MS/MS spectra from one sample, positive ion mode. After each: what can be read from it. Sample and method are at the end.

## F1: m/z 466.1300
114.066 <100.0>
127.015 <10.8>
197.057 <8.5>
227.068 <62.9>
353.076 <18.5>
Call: Ranked ion formulas (unconfirmed): C16H24N3O13+ (score 0.20, explains 100%). RT = 2.3 min

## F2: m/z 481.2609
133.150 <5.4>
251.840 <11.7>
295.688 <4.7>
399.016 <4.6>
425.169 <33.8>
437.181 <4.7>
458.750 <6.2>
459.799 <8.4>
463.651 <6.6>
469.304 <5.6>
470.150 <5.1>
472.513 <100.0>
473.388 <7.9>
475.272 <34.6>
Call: The ion is C20H42NaO11+. This ion alone may not settle the call. RT = 2.5 min

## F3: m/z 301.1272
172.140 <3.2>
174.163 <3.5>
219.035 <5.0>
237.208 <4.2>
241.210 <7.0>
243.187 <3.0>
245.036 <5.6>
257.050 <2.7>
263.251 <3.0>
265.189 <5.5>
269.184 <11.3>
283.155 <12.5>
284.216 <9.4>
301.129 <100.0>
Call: Tentative composition C12H22NaO7+. This ion alone may not settle the call. RT = 2.8 min

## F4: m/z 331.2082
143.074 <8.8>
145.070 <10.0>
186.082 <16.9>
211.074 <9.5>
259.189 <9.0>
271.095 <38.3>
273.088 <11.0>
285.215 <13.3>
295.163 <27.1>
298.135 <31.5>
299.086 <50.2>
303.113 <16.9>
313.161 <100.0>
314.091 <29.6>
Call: Tentative composition C15H32NaO6+. This ion alone may not settle the call. RT = 3.0 min

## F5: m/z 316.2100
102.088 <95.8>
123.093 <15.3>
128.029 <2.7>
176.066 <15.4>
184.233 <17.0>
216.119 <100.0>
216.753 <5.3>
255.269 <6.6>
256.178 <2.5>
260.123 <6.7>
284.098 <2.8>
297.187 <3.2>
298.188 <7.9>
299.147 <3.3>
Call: The ion is C16H30NO5+. A better scan would help confirm this. Much of the strong signal is not assigned to this ion. RT = 3.1 min

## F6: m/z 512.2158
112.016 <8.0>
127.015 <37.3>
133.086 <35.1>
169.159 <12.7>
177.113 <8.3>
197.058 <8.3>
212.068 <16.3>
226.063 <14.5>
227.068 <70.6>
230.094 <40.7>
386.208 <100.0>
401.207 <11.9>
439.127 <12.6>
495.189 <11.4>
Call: Losses from the precursor: NH3 to 495.189. Ranked ion formulas (unconfirmed): C21H40NO9P2+ (score 0.24, explains 100%); C30H30N3O5+ (score 0.10, explains 97%). RT = 3.7 min

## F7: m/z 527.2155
101.059 <3.9>
127.015 <62.1> (C2H8O4P+)
179.047 <11.0> (C6H12O4P+)
189.031 <21.7> (C7H10O4P+)
197.057 <17.0> (C6H14O5P+)
227.068 <100.0> (C7H16O6P+)
241.062 <24.3> (C11H14O4P+)
245.094 <52.2> (C11H18O4P+)
301.156 <3.7>
345.146 <2.3>
401.208 <89.6> (C20H34O6P+ loss of C2H7O4P)
527.216 <3.2> (C22H41O10P2+ (precursor))
Call: Ion C22H41O10P2+, likely [M+H]+ of C22H40O10P2; structure open. Estimated probability 0.81. RT = 4.0 min.
Ranked candidates for C22H40O10P2 [M+H]+: COP(=O)(OC)OCC(CO)(CO)COP(=O)(OC)Oc1ccc(C(C)(C)C)cc1C(C)(C)C (in silico): 14%; other: 86%

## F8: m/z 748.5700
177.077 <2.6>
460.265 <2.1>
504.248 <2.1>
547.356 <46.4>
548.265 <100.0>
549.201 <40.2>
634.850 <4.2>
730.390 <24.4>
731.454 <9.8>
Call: Tentative composition C37H80NO13+. The selected precursor is its M+2 isotope peak. RT = 7.2 min

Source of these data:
Species: Homo sapiens
Acquired on: LTQ Velos ETD
Method: lipidomics LC-MS/MS positive mode
Material: cerebrospinal fluid
Clinical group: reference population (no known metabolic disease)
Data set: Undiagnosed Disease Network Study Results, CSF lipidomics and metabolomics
